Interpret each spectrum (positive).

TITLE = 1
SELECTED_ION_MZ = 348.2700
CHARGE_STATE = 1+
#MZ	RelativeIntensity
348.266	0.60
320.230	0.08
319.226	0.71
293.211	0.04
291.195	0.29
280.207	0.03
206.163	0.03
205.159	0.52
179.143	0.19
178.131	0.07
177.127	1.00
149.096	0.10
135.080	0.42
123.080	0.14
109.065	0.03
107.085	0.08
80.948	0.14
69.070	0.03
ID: Low-mass fragments fit 107.085 C8H11+. RT 5.7 min.

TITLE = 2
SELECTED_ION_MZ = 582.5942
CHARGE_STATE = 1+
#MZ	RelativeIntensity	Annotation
538.539	0.05
537.536	0.21	C34H69N2O2+ (C2H7N lost)
528.428	0.05
443.173	0.04
380.362	0.05
341.244	0.04
299.307	0.26	C18H39N2O+
290.947	0.05
283.261	0.06
282.279	1.00	C18H36NO+
281.295	0.38	C18H37N2+
265.920	0.04
245.918	0.04
178.868	0.04
80.948	0.08
ID: Ion C36H76N3O2+, likely [M+NH4]+ of C36H72N2O2; structure open. Confidence 0.74. RT 5.6 min.
Possible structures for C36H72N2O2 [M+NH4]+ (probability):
  N-[2-(hexadecanoylamino)ethyl]octadecanamide, CCCCCCCCCCCCCCCCCC(=O)NCCNC(=O)CCCCCCCCCCCCCCC 56%
  other 44%

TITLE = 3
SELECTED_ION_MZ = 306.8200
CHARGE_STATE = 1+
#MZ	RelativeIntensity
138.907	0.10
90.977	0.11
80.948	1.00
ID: Likely inorganic or metal-containing ion. Confidence 0.80. RT 5.7 min.

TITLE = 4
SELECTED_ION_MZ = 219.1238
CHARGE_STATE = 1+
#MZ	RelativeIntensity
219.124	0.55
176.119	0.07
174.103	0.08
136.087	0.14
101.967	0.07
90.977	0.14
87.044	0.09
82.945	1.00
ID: Best ion formula, uncertain: C11H15N4O+. This ion alone may not settle the call. RT 7.0 min.

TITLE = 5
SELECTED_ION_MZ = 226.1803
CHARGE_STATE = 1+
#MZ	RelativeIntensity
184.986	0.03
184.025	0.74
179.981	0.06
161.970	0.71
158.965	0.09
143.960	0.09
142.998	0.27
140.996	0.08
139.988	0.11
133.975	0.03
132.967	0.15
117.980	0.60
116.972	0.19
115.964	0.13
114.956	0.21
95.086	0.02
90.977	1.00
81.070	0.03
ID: Best ion formula, uncertain: C13H24NO2+. A better scan would help confirm this. Some main peaks are unassigned, so the spectrum may be mixed. RT 5.6 min.

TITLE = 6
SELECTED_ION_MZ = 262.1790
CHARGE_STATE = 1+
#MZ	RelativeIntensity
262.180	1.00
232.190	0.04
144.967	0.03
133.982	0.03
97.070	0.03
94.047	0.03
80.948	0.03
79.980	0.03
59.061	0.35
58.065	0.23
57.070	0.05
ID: Best ion formula, uncertain: C16H24NO2+. A better scan would help confirm this. RT 7.3 min.

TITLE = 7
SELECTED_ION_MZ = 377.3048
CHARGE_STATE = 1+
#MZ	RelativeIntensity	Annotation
377.305	1.00	precursor
359.293	0.04	C24H39O2+ (H2O lost)
321.242	0.16	C20H33O3+ (C4H8 lost)
303.232	0.03	C20H31O2+ (C4H10O lost)
179.143	0.13	C12H19O+ (C12H22O2 lost)
156.138	0.11
123.081	0.32	C8H11O+
121.102	0.02	C9H13+
109.101	0.03	C8H13+
107.086	0.03	C8H11+
95.085	0.03	C7H11+
89.060	0.04
85.102	0.03	C6H13+
82.945	0.05
80.948	0.18
73.029	0.09	C3H5O2+
71.086	0.04	C5H11+
57.070	0.22	C4H9+
ID: Best ion formula, uncertain: C24H41O3+. Confidence 0.88. RT 5.8 min.

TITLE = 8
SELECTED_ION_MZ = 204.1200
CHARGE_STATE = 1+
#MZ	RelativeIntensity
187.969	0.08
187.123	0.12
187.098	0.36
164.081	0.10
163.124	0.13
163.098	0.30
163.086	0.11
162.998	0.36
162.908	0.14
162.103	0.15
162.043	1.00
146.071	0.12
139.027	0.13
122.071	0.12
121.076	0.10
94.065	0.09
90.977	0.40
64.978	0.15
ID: Low-mass fragments fit 122.071 C6H8N3+, 121.076 C7H9N2+. RT 7.4 min.

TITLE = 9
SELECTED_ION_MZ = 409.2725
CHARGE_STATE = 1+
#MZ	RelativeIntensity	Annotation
195.123	0.08
169.026	1.00	C4H10O5P+
133.086	0.06	C6H13O3+
113.000	0.79	CH6O4P+
109.101	0.03
97.101	0.14	C7H13+
95.085	0.10	C7H11+
89.060	0.14	C4H9O2+
85.101	0.03
83.086	0.10	C6H11+
81.070	0.08	C6H9+
80.948	0.06
73.029	0.13	C3H5O2+
71.086	0.14	C5H11+
69.070	0.11	C5H9+
57.070	0.15	C4H9+
57.034	0.08	C3H5O+
55.055	0.03
ID: Ion C20H42O6P+, likely [M+H]+ of C20H41O6P; structure open. Confidence 0.89. RT 5.3 min.
Possible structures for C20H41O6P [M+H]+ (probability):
  CCCCCCCCCCCCCCCC1OCC(COP(=O)(O)OC)O1 (in silico) 19%
  other 81%

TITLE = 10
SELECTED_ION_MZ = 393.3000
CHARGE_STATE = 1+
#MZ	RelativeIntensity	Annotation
393.300	1.00	precursor
376.294	0.07
375.289	0.44	C24H39O3+ (H2O lost)
357.277	0.04	C24H37O2+ (2 H2O lost)
347.295	0.04	C23H39O2+ (CH2O2 lost)
333.278	0.16	C22H37O2+ (C2H4O2 lost)
150.026	0.09
149.024	0.14	C8H5O3+
109.101	0.04	C8H13+
107.086	0.05	C8H11+
95.085	0.10	C7H11+
85.065	0.13	C5H9O+
82.945	0.04
81.070	0.04	C6H9+
80.948	0.26
71.086	0.04	C5H11+
69.070	0.04	C5H9+
57.070	0.17	C4H9+
ID: Ion C24H41O4+, likely [M+H]+ of C24H40O4; structure open. Confidence 0.80. RT 5.5 min.

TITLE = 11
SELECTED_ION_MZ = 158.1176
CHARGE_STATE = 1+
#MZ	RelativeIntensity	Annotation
158.118	1.00	precursor
135.981	0.03
115.087	0.15
113.071	0.02
102.092	0.22	C5H12NO+ (C3H4O lost)
100.076	0.14	C5H10NO+ (C3H6O lost)
99.081	0.11	C6H11O+ (C2H5NO lost)
99.055	0.05
98.097	0.02	C6H12N+ (C2H4O2 lost)
98.060	0.04	C5H8NO+ (C3H8O lost)
90.977	0.09
85.040	0.02
74.060	0.03	C3H8NO+ (C5H8O lost)
73.077	0.02
60.045	0.02	C2H6NO+ (C6H10O lost)
59.061	0.05
58.066	0.03	C3H8N+ (C5H8O2 lost)
57.070	0.05	C4H9+ (C4H7NO2 lost)
ID: Best ion formula, uncertain: C8H16NO2+. Confidence 0.65. RT 6.0 min.

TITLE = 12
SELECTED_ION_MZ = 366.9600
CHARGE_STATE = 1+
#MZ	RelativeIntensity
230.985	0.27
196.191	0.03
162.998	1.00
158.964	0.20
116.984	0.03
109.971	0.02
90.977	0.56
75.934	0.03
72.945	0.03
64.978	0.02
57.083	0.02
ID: Likely inorganic or metal-containing ion. Confidence 0.80. RT 7.5 min.

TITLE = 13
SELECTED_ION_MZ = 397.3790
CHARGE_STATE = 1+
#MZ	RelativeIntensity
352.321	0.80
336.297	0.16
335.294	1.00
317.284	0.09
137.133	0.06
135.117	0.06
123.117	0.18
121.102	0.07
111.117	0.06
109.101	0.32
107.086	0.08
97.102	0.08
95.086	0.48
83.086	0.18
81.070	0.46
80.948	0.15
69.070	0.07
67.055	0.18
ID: Precursor loses C2H7N to 352.321. Low-mass fragments fit 137.133 C10H17+, 135.117 C10H15+, 123.117 C9H15+, 121.102 C9H13+, 111.117 C8H15+, 109.101 C8H13+, 107.086 C8H11+, 97.102 C7H13+, 95.086 C7H11+, 83.086 C6H11+, 81.070 C6H9+, 69.070 C5H9+, 67.055 C5H7+. Candidate ion formulas, none certain: C24H49N2O2+ 0.09. RT 5.2 min.

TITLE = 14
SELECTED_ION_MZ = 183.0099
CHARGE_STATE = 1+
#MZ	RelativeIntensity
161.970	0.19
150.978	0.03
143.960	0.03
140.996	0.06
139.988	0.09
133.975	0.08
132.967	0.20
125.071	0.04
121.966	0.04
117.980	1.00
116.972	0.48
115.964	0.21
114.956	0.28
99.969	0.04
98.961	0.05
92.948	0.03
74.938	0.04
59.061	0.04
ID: Likely inorganic or metal-containing ion. Confidence 0.80. RT 7.7 min.

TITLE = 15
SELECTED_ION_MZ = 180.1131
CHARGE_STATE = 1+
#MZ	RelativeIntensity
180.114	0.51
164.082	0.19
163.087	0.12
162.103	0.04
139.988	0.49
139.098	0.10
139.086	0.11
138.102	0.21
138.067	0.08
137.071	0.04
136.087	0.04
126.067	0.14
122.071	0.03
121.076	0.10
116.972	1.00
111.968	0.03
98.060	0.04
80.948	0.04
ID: Best ion formula, uncertain: C9H14N3O+. RT 6.0 min.

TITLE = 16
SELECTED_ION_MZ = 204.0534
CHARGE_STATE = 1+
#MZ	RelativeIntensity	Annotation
186.103	0.03
169.214	0.02
163.098	0.03
162.907	0.26
162.103	0.07
162.043	1.00	C6H9KN3+ (C2H2O lost)
146.072	0.02
139.027	0.17	C4H8KN2O+ (C4H3N lost)
138.056	0.02
121.077	0.02
121.017	0.08	C4H6KN2+ (C4H5NO lost)
113.964	0.07
ID: Ion C8H11KN3O+, likely [M+K]+ of C8H11N3O; structure open. Likely class: Organonitrogen compounds. This ion alone may not settle the call. Confidence 0.90. RT 6.0 min.

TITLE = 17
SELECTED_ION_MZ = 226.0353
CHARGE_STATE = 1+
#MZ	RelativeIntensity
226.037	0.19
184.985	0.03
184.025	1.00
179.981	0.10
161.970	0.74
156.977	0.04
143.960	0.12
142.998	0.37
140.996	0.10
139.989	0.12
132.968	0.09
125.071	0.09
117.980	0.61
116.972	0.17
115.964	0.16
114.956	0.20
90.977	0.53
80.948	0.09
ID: Likely inorganic or metal-containing ion. A better scan would help confirm this. Confidence 0.78. RT 5.2 min.

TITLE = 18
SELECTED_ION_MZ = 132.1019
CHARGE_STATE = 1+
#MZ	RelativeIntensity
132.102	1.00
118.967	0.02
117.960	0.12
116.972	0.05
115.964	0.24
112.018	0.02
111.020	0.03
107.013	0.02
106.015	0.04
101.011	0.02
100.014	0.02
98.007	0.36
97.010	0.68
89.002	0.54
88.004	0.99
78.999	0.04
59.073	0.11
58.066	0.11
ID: The ion is C6H14NO2+. Some main peaks are unassigned, so the spectrum may be mixed. RT 6.1 min.

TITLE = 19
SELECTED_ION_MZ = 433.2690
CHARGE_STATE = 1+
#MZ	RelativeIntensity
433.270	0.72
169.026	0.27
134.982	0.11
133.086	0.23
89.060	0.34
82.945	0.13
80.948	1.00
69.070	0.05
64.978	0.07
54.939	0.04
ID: The ion is C20H43NaO6P+. A better scan would help confirm this. RT 5.8 min.

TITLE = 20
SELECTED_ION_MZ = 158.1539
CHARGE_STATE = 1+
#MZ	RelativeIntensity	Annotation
158.154	1.00	precursor
142.086	0.06
117.066	0.05
116.046	0.06
115.087	0.08
102.091	0.51	C5H12NO+ (C4H8 lost)
100.076	0.40	C5H10NO+ (C4H10 lost)
99.092	0.07
99.081	0.18	C6H11O+ (C3H9N lost)
99.056	0.09
98.059	0.04
90.977	0.41
85.040	0.07
76.933	0.04
60.045	0.08	C2H6NO+ (C7H14 lost)
59.061	0.14
58.066	0.08	C3H8N+ (C6H12O lost)
57.071	0.16	C4H9+ (C5H11NO lost)
ID: Ion C9H20NO+, likely [M+H]+ of C9H19NO; structure open. Confidence 0.86. RT 6.0 min.

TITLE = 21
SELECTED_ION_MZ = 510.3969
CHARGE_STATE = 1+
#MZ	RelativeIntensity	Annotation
510.392	0.15
355.841	0.04
292.056	0.04
283.175	0.35	C12H27O7+
184.074	0.07
177.112	0.05	C8H17O4+
133.086	0.40	C6H13O3+
125.001	0.03
104.107	1.00
97.101	0.04
89.060	0.85	C4H9O2+
86.097	0.06
85.101	0.08	C6H13+
82.945	0.05
80.948	0.22
73.029	0.42	C3H5O2+
71.086	0.23	C5H11+
57.070	0.20	C4H9+
ID: Best ion formula, uncertain: C26H56NO8+. A better scan would help confirm this. Confidence 0.75. RT 5.5 min.

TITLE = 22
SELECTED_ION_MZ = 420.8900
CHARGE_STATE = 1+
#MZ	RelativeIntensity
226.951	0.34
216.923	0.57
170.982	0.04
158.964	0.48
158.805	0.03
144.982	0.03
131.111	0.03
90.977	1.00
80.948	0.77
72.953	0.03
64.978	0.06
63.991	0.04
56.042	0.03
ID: Likely inorganic or metal-containing ion. Confidence 0.80. RT 7.4 min.

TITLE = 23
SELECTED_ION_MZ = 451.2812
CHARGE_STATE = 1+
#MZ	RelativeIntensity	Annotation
340.294	0.06
339.289	1.00	C21H39O3+ (CH5O4P lost)
283.263	0.04	C18H35O2+ (C4H9O5P lost)
265.251	0.05
169.026	0.28	C4H10O5P+
121.101	0.11	C9H13+
113.000	0.09	CH6O4P+
97.101	0.06	C7H13+
95.086	0.04	C7H11+
85.101	0.04	C6H13+
83.085	0.19	C6H11+
80.948	0.17
73.029	0.09	C3H5O2+
71.086	0.05	C5H11+
69.070	0.12	C5H9+
57.070	0.06	C4H9+
55.055	0.06	C4H7+
55.018	0.05	C3H3O+
ID: [M+H]+ of C22H43O7P; a weak lead is CCCCCCCCC=CCCCCCCCC(=O)OCC(O)COP(=O)(O)OC or something close to it. Likely class: Glycerophospholipids. Confidence 0.57. RT 5.6 min.
Possible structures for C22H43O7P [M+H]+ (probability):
  CCCCCCCCC=CCCCCCCCC(=O)OCC(O)COP(=O)(O)OC 57%
  CCCCCCCCC=CCCCCCCCC(=O)OC(CO)COP(=O)(O)OC 8%
  other 35%

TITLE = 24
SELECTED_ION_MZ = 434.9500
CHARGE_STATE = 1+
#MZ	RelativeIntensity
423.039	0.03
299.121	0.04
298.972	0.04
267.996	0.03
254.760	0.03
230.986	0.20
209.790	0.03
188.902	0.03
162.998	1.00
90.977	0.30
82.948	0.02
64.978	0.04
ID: Likely inorganic or metal-containing ion. Confidence 0.80. RT 7.5 min.

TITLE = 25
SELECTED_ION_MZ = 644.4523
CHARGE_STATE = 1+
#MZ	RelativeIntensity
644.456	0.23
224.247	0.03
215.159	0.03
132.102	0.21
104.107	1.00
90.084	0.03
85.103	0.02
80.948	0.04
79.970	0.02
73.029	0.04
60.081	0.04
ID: Low-mass fragments fit 132.102 C6H14NO2+, 104.107 C5H14NO+. RT 5.2 min.

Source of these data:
Source given for the study: environmental samples
Mass spectrometer: Q Exactive
Study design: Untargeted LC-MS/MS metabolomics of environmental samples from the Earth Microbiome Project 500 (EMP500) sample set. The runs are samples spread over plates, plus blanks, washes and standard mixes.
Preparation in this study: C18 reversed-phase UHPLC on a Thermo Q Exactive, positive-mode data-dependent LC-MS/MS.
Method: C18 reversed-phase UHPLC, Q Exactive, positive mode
Data set: EMP 500 Metabolomics
Repository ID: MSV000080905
